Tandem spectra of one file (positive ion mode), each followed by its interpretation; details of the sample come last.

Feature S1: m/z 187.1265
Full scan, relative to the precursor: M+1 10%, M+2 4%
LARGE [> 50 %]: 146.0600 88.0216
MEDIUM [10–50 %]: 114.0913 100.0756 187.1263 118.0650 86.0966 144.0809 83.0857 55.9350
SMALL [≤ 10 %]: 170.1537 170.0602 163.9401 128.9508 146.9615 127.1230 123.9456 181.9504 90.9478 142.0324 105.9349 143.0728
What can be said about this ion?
Composition C9H19N2S+; not identified further. This scan alone may not settle the call. Much of the strong signal is not assigned to this ion. RT 279 s. Collision energy 30.

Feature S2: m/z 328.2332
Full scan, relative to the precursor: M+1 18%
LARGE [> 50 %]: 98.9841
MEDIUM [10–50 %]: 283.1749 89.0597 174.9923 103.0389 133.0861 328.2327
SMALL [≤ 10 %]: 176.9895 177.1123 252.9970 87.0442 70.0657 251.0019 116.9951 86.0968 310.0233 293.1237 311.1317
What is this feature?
Best ion formula, uncertain: C14H34NO7+. The call may need more than this one scan. Much of the strong signal is not assigned to this ion. RT 278 s. Collision energy 30.

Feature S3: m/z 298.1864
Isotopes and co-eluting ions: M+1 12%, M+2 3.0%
LARGE [> 50 %]: 235.1175 [C10H19O6+ (loss of C2H9NO)] 253.1285 [C10H21O7+ (loss of C2H7N)]
MEDIUM [10–50 %]: 298.1862 [precursor] 103.0390 [C4H7O3+] 87.0442 [C4H7O2+] 89.0598 [C4H9O2+] 133.0860 136.0757
SMALL [≤ 10 %]: 207.1224 [C9H19O5+ (loss of C3H9NO2)] 131.0703 [C6H11O3+] 136.0614 252.0880 134.0078 255.3220 121.0864 [C5H13O3+] 275.8040 86.0966 116.0705
What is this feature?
C12H28NO7+; most likely C12H24O7 as [M+NH4]+. No structure assigned. RT 257 s. Collision energy 30.

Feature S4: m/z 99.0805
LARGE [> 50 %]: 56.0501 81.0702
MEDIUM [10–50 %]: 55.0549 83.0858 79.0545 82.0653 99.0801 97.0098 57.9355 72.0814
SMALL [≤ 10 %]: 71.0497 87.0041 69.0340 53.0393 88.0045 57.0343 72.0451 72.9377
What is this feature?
C6H11O+; most likely C6H10O as [M+H]+. No structure assigned. The spectrum may be mixed. RT 271 s. Collision energy 30.

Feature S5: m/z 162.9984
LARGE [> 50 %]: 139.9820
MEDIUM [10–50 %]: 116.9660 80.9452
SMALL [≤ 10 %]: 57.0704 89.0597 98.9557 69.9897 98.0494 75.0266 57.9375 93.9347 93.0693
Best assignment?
Likely inorganic or metal-containing ion. The spectrum may be mixed. RT 285 s. Collision energy 30.

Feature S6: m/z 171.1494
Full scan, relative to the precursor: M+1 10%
LARGE [> 50 %]: 171.1493 [precursor] 89.0710 [C3H9N2O+ (loss of C6H10)] 72.0449 [C3H6NO+ (loss of C6H13N)]
MEDIUM [10–50 %]: 83.0858 [C6H11+ (loss of C3H8N2O)] 69.0704 [C5H9+] 148.9771
SMALL [≤ 10 %]: 55.0549 [C4H7+] 97.0648 [C6H9O+ (loss of C3H10N2)] 125.1329 125.0602 111.0438 130.9664 89.9403 107.9503
Best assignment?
C9H19N2O+; most likely C9H18N2O as [M+H]+. No structure assigned. RT 262 s. Collision energy 30.
Possible structures for C9H18N2O [M+H]+ (probability): 0.28 3-Cyclohexyl-1,1-dimethylurea, CN(C)C(=O)NC1CCCCC1; 0.72 other

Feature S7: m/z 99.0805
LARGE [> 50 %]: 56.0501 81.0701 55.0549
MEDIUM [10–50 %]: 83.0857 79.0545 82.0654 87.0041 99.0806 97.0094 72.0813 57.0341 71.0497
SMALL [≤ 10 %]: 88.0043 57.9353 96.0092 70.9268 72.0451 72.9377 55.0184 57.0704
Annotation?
C6H11O+; most likely C6H10O as [M+H]+. No structure assigned. The spectrum may be mixed. RT 287 s. Collision energy 30.

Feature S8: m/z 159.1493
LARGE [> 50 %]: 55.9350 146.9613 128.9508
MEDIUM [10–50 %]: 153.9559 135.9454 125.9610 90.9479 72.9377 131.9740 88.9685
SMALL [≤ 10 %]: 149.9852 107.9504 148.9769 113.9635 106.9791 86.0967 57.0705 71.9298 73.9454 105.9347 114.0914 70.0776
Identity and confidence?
Likely inorganic or metal-containing ion. The spectrum may be mixed. RT 291 s. Collision energy 30.

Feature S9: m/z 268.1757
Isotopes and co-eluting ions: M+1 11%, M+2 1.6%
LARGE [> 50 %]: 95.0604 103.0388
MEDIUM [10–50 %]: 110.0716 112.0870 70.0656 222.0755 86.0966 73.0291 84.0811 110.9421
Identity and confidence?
By mass alone: 112.0870 C5H10N3+, 110.0716 C5H8N3+, 95.0604 C5H7N2+, 86.0966 C5H12N+. Commonly read as 110.0716 (histidine immonium), 86.0966 (leucine or isoleucine immonium), though other structures fit. No formula scored well. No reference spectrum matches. RT 281 s. Collision energy 30.

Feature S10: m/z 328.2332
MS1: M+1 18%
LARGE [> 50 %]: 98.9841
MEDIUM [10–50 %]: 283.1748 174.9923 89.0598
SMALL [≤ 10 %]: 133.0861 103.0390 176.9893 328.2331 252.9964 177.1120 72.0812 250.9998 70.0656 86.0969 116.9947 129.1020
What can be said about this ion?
Best ion formula, uncertain: C14H34NO7+. The call may need more than this one scan. Much of the strong signal is not assigned to this ion. RT 262 s. Collision energy 30.

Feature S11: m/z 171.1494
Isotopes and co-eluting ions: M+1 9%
LARGE [> 50 %]: 171.1492 [precursor] 89.0710 [C3H9N2O+ (loss of C6H10)] 72.0449 [C3H6NO+ (loss of C6H13N)]
MEDIUM [10–50 %]: 83.0857 [C6H11+ (loss of C3H8N2O)] 69.0703 [C5H9+] 148.9773
SMALL [≤ 10 %]: 55.0549 [C4H7+] 130.9662 125.1326 125.9610 57.0704 95.0856 166.9876 135.0437 81.0701
Annotation?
C9H19N2O+; most likely C9H18N2O as [M+H]+. No structure assigned. RT 278 s. Collision energy 30.
Possible structures for C9H18N2O [M+H]+ (probability): 0.28 3-Cyclohexyl-1,1-dimethylurea, CN(C)C(=O)NC1CCCCC1; 0.72 other

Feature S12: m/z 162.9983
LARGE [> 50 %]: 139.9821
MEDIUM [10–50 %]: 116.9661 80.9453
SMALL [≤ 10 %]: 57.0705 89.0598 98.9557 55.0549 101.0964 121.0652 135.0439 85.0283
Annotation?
Likely inorganic or metal-containing ion. The spectrum may be mixed. RT 270 s. Collision energy 30.

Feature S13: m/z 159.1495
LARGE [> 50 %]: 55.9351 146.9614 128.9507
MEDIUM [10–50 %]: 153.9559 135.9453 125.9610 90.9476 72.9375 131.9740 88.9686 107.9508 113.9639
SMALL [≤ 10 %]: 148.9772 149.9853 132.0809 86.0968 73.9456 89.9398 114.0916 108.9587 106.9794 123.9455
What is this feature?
Likely inorganic or metal-containing ion. The spectrum may be mixed. RT 256 s. Collision energy 30.

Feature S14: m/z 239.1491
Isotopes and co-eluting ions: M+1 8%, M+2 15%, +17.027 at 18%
LARGE [> 50 %]: 89.0597 [C4H9O2+ (piece *CCOCCO)]
MEDIUM [10–50 %]: 133.0859 73.0288 [C3H5O2+] 195.1221 [C8H19O5+ (loss of C2H4O)]
SMALL [≤ 10 %]: 239.1457 126.0914 68.9386 223.1171 [C9H19O6+ (loss of CH4)] 95.0853 [C7H11+] 107.0703 [C4H11O3+ (piece *OCCOCCO)] 68.9352 151.0967 168.0510 184.8202 57.0704
Which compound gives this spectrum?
[M+H]+ of C10H22O6, probably pentaethylene glycol, OCCOCCOCCOCCOCCO. Class: Organooxygen compounds. RT 287 s. Collision energy 30.
Possible structures for C10H22O6 [M+H]+ (probability): 0.87 pentaethylene glycol, OCCOCCOCCOCCOCCO; 0.13 other

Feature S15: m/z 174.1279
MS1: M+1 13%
LARGE [> 50 %]: 174.1278 [precursor]
MEDIUM [10–50 %]: 132.0807 [C9H10N+ (loss of C3H6)]
SMALL [≤ 10 %]: 100.0758 118.0649 [C8H8N+ (loss of C4H8)] 159.1044 [C11H13N+•] 87.0442 145.0885 [C10H11N+•] 88.0218 144.0813 [C10H10N+ (loss of C2H6)] 130.0322 158.0959 [C11H12N+ (loss of CH4)] 146.0959 [C10H12N+ (loss of C2H4)] 125.0983 126.0568
Annotation?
Tentatively 2,2,4-Trimethyl-1,2-dihydroquinoline, CC1=CC(C)(C)Nc2ccccc21 (C12H15N, [M+H]+). Class: Quinolines and derivatives. RT 265 s. Collision energy 30.
Possible structures for C12H15N [M+H]+ (probability): 0.64 2,2,4-Trimethyl-1,2-dihydroquinoline, CC1=CC(C)(C)Nc2ccccc21; 0.36 other

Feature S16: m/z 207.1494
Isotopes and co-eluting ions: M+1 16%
LARGE [> 50 %]: 190.1226 [C12H16NO+ (loss of NH3)] 72.0813 [C4H10N+]
MEDIUM [10–50 %]: 190.0764 207.1497 [precursor] 87.0443 91.0542 [C7H7+] 89.0599 148.0661 120.0808 [C8H10N+ (loss of C4H9NO)] 162.0549 161.0604
SMALL [≤ 10 %]: 146.0599 179.0701 131.0701 59.0499 [C3H7O+] 179.0533 147.0634 133.0859 149.0598 103.0750 191.1255 121.0858
What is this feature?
C12H19N2O+; most likely C12H18N2O as [M+H]+. No structure assigned. RT 274 s. Collision energy 30.
Possible structures for C12H18N2O [M+H]+ (probability): 0.11 N-(4-aminobutyl)-2-phenylacetamide, NCCCCNC(=O)Cc1ccccc1 (in silico); 0.05 N-(2-amino-2-methylpropyl)-2-phenylacetamide, CC(C)(N)CNC(=O)Cc1ccccc1; 0.84 other

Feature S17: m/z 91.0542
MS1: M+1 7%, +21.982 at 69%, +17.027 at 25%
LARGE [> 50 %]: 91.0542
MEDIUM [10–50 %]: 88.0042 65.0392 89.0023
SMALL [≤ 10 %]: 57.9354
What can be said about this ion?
Best ion formula, uncertain: C7H7+. This scan alone may not settle the call. RT 288 s. Collision energy 30.

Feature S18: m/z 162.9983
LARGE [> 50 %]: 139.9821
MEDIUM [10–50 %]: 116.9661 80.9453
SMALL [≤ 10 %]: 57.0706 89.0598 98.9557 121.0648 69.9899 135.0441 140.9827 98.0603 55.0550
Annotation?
Likely inorganic or metal-containing ion. The spectrum may be mixed. RT 254 s. Collision energy 30.

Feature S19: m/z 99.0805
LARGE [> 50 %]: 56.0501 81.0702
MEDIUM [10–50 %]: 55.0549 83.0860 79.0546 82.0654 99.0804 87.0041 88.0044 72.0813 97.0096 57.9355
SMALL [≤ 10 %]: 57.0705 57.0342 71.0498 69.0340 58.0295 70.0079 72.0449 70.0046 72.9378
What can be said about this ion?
C6H11O+; most likely C6H10O as [M+H]+. No structure assigned. The spectrum may be mixed. RT 254 s. Collision energy 30.

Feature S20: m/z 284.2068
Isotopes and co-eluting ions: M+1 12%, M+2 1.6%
LARGE [> 50 %]: 239.1488 [C10H23O6+ (loss of C2H7N)] 89.0598 [C4H9O2+]
MEDIUM [10–50 %]: 103.0390 [C4H7O3+] 133.0859 266.1872 68.9797 81.0451 142.0979
SMALL [≤ 10 %]: 71.0861 [C5H11+] 57.0706 [C4H9+] 125.0710 177.1127 70.0658 107.0604 124.0877 133.0167 159.1373 [C9H19O2+] 193.8602 176.8029
What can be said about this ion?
C12H30NO6+; most likely C12H26O6 as [M+NH4]+. No structure assigned. Class: Organooxygen compounds. This scan alone may not settle the call. RT 253 s. Collision energy 30.
Possible structures for C12H26O6 [M+NH4]+ (probability): 0.49 3,6,9,12,15-Pentaoxaheptadecan-1-ol, CCOCCOCCOCCOCCOCCO; 0.51 other

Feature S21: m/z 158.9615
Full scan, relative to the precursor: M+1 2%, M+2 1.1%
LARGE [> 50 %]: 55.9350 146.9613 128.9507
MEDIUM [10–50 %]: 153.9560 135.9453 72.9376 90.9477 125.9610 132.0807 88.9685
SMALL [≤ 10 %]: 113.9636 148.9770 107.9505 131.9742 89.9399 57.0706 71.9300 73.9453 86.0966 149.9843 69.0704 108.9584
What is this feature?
Likely inorganic or metal-containing ion. RT 258 s. Collision energy 30.

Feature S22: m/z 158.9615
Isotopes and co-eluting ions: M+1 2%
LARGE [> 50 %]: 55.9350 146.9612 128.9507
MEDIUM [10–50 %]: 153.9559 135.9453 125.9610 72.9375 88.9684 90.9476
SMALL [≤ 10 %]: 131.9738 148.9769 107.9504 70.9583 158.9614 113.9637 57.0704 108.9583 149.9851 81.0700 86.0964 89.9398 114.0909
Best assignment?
Likely inorganic or metal-containing ion. RT 289 s. Collision energy 30.

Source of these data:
Acquired on: Thermo Scientific Q Exactive Plus
